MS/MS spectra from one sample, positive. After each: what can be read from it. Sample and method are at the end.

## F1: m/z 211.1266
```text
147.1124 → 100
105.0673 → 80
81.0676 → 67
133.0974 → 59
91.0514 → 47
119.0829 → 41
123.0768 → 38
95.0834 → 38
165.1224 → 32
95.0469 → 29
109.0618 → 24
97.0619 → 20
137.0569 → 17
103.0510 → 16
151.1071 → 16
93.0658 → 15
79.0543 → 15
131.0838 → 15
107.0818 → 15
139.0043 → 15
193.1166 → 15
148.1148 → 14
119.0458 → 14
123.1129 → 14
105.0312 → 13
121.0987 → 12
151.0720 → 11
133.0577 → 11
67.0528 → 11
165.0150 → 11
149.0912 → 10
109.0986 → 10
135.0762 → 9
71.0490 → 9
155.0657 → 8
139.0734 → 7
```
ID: Losses from the precursor: H2O to 193.1166. Small ions: 165.1224 C6H17N2O3+, 151.1071 C5H15N2O3+, 149.0912 C5H13N2O3+, 147.1124 C6H15N2O2+, 79.0543 C6H7+. Retention time: 334 s.

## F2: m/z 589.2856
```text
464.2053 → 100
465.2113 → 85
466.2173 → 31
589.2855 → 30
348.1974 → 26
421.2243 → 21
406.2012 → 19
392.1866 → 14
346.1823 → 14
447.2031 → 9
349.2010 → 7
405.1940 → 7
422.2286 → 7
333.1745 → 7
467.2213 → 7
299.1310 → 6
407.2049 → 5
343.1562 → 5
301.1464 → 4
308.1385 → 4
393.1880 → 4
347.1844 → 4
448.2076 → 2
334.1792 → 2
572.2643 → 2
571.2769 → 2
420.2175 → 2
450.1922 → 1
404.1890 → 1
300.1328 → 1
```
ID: Candidate ion formulas, none certain: C33H41N4O4S+, score 0.08. Retention time: 308 s.

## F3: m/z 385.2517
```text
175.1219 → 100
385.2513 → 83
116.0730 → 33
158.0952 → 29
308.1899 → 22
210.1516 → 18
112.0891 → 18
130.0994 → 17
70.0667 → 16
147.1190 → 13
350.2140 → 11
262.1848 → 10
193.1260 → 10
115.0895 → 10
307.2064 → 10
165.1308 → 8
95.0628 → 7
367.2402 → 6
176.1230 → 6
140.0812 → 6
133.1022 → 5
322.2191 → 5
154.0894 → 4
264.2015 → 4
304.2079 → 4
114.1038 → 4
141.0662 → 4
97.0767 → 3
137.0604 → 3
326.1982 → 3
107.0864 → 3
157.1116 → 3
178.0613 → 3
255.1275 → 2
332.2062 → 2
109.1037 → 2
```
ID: Losses from the precursor: H2O + NH3 to 350.2140. Small ions: 133.1022 C10H13+. Retention time: 276 s.

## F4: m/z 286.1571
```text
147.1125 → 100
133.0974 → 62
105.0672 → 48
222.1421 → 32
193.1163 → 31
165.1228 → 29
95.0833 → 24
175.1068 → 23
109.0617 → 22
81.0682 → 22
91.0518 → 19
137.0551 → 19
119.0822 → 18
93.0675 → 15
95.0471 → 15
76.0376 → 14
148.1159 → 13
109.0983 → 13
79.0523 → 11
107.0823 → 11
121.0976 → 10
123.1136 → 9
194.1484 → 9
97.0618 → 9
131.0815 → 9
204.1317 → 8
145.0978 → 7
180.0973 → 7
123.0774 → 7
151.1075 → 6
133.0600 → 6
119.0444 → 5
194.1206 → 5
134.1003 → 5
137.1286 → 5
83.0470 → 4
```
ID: Losses from the precursor: CH2O2 + H2O to 222.1421. Retention time: 309 s.

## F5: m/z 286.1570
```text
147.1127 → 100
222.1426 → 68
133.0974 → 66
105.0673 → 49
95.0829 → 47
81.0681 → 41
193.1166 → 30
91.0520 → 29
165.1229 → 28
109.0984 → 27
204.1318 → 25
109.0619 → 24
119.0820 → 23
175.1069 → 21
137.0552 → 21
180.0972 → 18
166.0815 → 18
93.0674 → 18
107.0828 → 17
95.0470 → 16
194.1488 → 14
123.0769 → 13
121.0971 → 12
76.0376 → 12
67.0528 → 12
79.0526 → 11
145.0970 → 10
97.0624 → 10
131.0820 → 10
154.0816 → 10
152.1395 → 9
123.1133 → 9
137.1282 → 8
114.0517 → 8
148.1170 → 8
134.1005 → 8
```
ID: Unknown. Retention time: 310 s.

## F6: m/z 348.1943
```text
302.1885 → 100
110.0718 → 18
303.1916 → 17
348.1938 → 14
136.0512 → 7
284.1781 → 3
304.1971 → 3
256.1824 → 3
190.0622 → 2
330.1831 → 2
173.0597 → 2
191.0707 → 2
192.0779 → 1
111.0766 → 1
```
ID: Best ion formula, uncertain: C18H26N3O4+. This scan alone may not settle the call. Retention time: 286 s.
Peaks: 110.0718: C5H8N3+; 136.0512: C6H6N3O+; 302.1885: C17H24N3O2+ loss of CH2O2; 348.1938: C18H26N3O4+ (precursor)

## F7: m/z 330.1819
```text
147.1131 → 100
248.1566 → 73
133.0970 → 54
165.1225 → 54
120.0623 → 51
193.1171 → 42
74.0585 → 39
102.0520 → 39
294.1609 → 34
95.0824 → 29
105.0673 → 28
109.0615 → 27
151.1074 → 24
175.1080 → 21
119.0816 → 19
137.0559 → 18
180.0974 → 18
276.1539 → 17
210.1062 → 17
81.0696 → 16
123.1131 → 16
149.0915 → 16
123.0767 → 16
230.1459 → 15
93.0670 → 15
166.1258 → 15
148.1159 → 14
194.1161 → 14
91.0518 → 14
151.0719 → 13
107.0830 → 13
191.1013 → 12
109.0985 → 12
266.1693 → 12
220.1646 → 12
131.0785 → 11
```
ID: Losses from the precursor: 2 H2O to 294.1609. Small ions: 165.1225 C6H17N2O3+, 149.0915 C5H13N2O3+, 81.0696 C6H9+. Retention time: 307 s.

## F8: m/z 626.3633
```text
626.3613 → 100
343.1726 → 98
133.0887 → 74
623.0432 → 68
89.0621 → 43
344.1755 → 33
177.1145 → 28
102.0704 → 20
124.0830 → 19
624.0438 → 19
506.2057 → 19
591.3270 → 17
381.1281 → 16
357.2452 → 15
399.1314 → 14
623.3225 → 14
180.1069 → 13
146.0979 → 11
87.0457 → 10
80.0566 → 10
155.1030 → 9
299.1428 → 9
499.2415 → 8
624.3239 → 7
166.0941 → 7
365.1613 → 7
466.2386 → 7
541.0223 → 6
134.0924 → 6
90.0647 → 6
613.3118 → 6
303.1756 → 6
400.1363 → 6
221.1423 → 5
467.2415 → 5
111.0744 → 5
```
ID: Best ion formula, uncertain: C34H49N4O7+. The selected precursor is its M+1 isotope peak. Retention time: 279 s.

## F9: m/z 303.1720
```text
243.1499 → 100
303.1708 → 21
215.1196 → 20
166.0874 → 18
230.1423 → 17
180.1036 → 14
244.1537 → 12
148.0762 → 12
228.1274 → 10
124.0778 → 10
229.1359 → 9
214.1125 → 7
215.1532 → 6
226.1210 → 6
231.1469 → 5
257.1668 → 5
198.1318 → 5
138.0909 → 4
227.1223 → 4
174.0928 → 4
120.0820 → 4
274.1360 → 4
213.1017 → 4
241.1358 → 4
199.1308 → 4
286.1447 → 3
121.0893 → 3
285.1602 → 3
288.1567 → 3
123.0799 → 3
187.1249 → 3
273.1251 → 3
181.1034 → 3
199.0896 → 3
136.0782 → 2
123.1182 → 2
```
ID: Ion C17H23N2O3+, likely [M+H]+ of C17H22N2O3; structure open. This scan alone may not settle the call. Retention time: 319 s.
Peaks: 138.0909: C8H12NO+; 148.0762: C9H10NO+; 166.0874: C9H12NO2+; 215.1532: C14H19N2+ loss of C3H4O3; 226.1210: C15H16NO+ loss of C2H7NO2; 230.1423: C14H18N2O+•; 243.1499: C15H19N2O+ loss of C2H4O2; 303.1708: C17H23N2O3+ (precursor)
Possible structures for C17H22N2O3 [M+H]+ (probability): CCC1=C(C)C(=O)NC1=Cc1[nH]c(C)c(CCC(=O)O)c1C: 24%; CCC1=C(CC)C(=Cc2[nH]cc(CCC(=O)O)c2C)NC1=O: 4%; CCC1=C(C)C(=O)NC1=Cc1cc(C)c(CCCC(=O)O)[nH]1: 4%; something else: 68%

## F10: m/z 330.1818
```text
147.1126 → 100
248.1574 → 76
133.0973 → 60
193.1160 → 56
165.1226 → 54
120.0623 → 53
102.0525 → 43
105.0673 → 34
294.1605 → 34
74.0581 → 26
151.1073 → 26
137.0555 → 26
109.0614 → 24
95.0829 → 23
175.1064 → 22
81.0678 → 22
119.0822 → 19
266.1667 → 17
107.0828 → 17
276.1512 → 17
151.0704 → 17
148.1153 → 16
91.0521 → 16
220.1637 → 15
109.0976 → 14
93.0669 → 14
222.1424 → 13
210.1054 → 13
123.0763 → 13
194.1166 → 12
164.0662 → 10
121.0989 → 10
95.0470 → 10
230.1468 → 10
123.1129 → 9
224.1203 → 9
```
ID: Losses from the precursor: 2 H2O to 294.1605, 3 H2O to 276.1512, CH2O2 + H2O to 266.1667. Small ions: 165.1226 C6H17N2O3+, 151.1073 C5H15N2O3+. Retention time: 305 s.

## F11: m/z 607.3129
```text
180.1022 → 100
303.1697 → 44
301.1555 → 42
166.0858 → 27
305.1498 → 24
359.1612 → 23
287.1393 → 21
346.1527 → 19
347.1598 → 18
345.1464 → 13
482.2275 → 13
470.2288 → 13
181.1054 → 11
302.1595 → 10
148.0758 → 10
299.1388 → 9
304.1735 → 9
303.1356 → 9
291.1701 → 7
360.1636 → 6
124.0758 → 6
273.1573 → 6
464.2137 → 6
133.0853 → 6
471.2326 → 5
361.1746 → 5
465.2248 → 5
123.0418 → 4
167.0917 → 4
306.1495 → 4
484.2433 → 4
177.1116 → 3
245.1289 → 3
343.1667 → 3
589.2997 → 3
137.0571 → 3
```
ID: Ion C33H43N4O7+, likely [M+H]+ of C33H42N4O7; structure open. Class: Tetrapyrroles and derivatives. Retention time: 317 s.
Peaks: 148.0758: C9H10NO+; 166.0858: C9H12NO2+; 180.1022: C10H14NO2+; 287.1393: C16H19N2O3+; 291.1701: C16H23N2O3+; 299.1388: C17H19N2O3+; 301.1555: C17H21N2O3+; 303.1697: C17H23N2O3+; 305.1498: C16H21N2O4+; 306.1495: C20H20NO2+; 347.1598: C18H23N2O5+; 361.1746: C19H25N2O5+; 465.2248: C28H33O6+; 482.2275: C26H32N3O6+

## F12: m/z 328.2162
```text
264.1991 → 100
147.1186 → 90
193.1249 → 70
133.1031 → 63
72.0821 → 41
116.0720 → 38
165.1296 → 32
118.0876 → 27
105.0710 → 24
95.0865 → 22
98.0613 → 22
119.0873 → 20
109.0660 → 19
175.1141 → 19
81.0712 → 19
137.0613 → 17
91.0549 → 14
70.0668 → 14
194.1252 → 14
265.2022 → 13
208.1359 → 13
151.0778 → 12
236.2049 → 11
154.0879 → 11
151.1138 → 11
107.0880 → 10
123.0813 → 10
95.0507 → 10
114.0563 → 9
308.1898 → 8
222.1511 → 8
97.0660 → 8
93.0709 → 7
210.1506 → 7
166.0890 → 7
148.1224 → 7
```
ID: Losses from the precursor: CH2O2 + H2O to 264.1991. Small ions: 123.0813 C8H11O+, 109.0660 C7H9O+, 105.0710 C8H9+, 95.0865 C7H11+, 93.0709 C7H9+, 91.0549 C7H7+. Retention time: 341 s.

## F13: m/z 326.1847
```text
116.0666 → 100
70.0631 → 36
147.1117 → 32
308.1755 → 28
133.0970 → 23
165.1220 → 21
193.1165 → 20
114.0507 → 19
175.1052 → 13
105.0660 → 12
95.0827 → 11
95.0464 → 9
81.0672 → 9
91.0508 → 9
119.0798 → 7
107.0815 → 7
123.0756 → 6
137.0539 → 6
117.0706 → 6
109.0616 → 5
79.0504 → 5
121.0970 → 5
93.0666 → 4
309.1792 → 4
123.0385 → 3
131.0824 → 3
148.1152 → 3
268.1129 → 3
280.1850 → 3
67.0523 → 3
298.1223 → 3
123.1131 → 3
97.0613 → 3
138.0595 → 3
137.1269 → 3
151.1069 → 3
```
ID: Best ion formula, uncertain: C14H24N5O4+. This spectrum alone may not be enough to confirm it. Retention time: 333 s.

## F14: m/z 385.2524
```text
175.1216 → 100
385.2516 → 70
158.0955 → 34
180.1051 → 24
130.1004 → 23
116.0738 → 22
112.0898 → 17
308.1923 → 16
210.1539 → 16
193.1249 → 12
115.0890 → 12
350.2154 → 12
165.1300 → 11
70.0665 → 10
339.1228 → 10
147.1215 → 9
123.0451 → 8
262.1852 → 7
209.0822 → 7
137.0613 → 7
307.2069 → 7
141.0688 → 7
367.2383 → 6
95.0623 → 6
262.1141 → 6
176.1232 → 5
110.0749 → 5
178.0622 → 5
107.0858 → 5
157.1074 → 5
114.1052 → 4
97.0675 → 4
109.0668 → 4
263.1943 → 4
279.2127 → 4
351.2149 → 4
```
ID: Losses from the precursor: H2O + NH3 to 350.2154. Candidate ion formulas, none certain: C20H37N2O3S+, score 0.27. Retention time: 277 s.

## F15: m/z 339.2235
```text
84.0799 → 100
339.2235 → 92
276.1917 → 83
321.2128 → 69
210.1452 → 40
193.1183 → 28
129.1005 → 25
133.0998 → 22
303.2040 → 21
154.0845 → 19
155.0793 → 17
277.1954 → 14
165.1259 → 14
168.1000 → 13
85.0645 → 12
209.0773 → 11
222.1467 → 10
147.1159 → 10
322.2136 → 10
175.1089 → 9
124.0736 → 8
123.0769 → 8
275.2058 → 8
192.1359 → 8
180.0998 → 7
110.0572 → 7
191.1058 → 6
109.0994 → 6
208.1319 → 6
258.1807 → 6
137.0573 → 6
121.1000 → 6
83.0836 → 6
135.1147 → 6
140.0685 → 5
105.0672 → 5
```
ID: Losses from the precursor: H2O to 321.2128, 2 H2O to 303.2040. Small ions: 84.0799 C5H10N+. Commonly read as 84.0799 (lysine or pipecolate immonium), though other structures fit. Candidate ion formulas, none certain: C13H31N4O6+, score 0.09; C15H36N2O2PS+, score 0.09. Retention time: 294 s.

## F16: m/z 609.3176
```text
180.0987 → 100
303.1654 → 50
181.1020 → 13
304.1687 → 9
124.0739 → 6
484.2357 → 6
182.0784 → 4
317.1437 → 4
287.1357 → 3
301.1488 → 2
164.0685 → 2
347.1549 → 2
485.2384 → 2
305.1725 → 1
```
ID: Best ion formula, uncertain: C33H43N4O7+. The selected precursor is its M+2 isotope peak. Retention time: 296 s.

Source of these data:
Sample origin: Homo sapiens
MS platform: maXis
Preparation in this study: Dry fecal swabs extracted with 90% ethanol, resuspended in 50% methanol; internal standards sulfonamides; C18 reverse-phase UHPLC, Bruker maXis Impact HD, positive ESI.
Material: feces (swab extract)
Extract: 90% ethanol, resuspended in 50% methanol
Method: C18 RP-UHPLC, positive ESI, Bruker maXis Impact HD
Dataset: feeding study
Tags: human, fecal, swab wash test
